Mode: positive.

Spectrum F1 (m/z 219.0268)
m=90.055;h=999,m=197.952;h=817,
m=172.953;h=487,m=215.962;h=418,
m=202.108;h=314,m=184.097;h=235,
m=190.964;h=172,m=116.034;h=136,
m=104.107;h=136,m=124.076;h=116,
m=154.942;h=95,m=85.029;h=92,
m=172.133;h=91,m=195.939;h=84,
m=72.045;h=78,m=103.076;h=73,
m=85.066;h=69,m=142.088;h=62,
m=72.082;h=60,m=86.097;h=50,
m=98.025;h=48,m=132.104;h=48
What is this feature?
Low-mass fragments fit 116.034 C4H6NO3+, 90.055 C3H8NO2+, 85.029 C4H5O2+, 72.045 C3H6NO+. Formula: undetermined. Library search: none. RT = 0.8 min

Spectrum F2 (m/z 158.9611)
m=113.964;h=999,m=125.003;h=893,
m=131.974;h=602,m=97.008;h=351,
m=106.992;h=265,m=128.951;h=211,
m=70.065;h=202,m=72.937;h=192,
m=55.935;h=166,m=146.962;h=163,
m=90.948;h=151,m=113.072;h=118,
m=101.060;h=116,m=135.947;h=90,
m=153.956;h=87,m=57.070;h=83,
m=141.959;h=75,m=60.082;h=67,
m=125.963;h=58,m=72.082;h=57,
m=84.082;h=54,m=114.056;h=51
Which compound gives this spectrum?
Likely inorganic or metal-containing ion. RT = 0.7 min

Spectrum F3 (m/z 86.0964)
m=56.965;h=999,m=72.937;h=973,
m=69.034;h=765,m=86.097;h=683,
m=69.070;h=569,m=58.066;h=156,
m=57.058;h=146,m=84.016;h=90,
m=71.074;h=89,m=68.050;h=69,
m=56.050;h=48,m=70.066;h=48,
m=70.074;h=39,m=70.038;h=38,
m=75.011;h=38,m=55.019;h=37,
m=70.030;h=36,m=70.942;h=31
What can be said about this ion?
The ion is C5H12N+. May be an in-source fragment. RT = 0.6 min

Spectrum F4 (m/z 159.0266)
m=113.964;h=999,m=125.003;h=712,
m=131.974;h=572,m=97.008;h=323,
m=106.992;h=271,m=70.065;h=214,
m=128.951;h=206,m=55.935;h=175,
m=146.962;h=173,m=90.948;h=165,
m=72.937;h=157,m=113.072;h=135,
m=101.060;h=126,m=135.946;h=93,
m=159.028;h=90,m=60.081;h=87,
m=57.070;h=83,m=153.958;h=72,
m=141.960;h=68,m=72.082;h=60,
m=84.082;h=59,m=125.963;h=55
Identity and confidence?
Formula: undetermined. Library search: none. RT = 0.7 min

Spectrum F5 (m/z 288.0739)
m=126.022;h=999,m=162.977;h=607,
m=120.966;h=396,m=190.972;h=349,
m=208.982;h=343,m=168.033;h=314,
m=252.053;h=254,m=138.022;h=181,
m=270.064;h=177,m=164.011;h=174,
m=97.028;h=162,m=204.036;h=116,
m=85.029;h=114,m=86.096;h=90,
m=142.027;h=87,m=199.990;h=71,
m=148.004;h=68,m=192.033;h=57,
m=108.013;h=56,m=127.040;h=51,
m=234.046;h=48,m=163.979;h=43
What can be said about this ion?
Likely formula C8H17NO8S ([M+H]+, ion C8H18NO8S+). A better scan would help confirm this. RT = 0.8 min.
Chance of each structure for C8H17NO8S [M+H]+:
- O=C(CNCCS(=O)(=O)O)C(O)C(O)C(O)CO 0.19
- O=CC(NCCS(=O)(=O)O)C(O)C(O)C(O)CO (in silico) 0.10
- not listed 0.71
Assigned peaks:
- 85.029 = C4H5O2+
- 86.096 = C5H12N+
- 97.028 = C5H5O2+
- 108.013 = C2H6NO2S+
- 126.022 = C2H8NO3S+
- 127.040 = C6H7O3+
- 138.022 = C3H8NO3S+
- 168.033 = C4H10NO4S+
- 192.033 = C6H10NO4S+ loss of C2H8O4
- 252.053 = C8H14NO6S+ loss of 2 H2O
- 270.064 = C8H16NO7S+ loss of H2O

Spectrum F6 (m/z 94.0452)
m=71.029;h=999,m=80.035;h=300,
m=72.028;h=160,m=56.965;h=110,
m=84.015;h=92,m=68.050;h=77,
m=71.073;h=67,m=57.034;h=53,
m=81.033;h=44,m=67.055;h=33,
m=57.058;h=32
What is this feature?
Formula: undetermined. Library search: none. RT = 0.7 min

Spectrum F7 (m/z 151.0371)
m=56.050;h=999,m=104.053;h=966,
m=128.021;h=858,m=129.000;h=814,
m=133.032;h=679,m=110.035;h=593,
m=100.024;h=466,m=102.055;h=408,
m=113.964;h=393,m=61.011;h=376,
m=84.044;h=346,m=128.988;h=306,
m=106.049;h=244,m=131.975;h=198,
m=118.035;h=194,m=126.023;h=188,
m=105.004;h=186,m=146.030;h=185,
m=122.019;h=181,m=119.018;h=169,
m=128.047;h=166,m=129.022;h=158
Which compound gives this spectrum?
Low-mass fragments fit 84.044 C4H6NO+. Possible markers: 84.044 (glutamate or glutamine fragment). Formula: undetermined. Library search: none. RT = 0.7 min

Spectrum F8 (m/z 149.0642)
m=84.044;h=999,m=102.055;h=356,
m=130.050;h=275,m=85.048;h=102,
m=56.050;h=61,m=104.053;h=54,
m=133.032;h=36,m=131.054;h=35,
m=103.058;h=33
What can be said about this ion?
Likely glutamic acid, NC(CCC(=O)O)C(=O)O (C5H9NO4, [M+H]+). Likely class: Carboxylic acids and derivatives. The selected precursor is its M+1 isotope peak. RT = 0.7 min

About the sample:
Source: Mus musculus
Acquired on: Q-Exactive
Preparation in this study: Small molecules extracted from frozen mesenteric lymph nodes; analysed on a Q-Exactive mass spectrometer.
Time: 6 weeks
Medium: high-fat diet
Latitude and longitude as deposited: 32.84 N, 117.26 W
Treatment: IHH exposure in chamber
Material: mesenteric lymph node
Genotype: LDLR knockout
Project: Mouse Mesenteric Lymph Node Metabolites
